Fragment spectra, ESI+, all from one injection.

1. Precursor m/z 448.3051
337.255  1.00
412.284  0.91 "C26H38NO3+ (loss of 2 H2O)"
227.143  0.73 "C16H19O+"
319.245  0.58 "C17H35O5+"
295.243  0.52
209.133  0.48 "C16H17+"
133.101  0.42 "C10H13+"
213.164  0.41 "C16H21+"
199.147  0.41 "C15H19+"
227.174  0.33
Result: Composition C26H42NO5+; not identified further. Elutes at 4.3 min.

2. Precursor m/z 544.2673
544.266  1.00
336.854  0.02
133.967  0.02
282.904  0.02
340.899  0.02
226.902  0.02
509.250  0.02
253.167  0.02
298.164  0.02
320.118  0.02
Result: Ion formula probably C31H39NNaO6+. This scan alone may not settle the call. Elutes at 4.8 min.

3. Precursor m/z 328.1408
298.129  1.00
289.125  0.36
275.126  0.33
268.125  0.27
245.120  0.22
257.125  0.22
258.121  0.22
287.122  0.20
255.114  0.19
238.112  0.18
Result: Losses from the precursor: CH2O to 298.129. No formula scored well. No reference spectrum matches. Elutes at 4.8 min.

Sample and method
Sample origin: Cutibacterium acnes
Acquired on: maXis
Study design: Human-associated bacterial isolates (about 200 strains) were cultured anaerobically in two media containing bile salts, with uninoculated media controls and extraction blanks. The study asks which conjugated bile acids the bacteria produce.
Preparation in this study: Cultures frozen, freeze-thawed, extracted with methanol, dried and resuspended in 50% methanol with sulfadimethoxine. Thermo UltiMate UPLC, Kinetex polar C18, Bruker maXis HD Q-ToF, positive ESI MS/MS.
Medium: fecal culture medium with bile salts
Method: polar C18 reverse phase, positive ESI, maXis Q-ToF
Extract: methanol
Time: 72 h anaerobic incubation
Material: bacterial culture
Strain: Propionibacterium acnes HL078PA1
Data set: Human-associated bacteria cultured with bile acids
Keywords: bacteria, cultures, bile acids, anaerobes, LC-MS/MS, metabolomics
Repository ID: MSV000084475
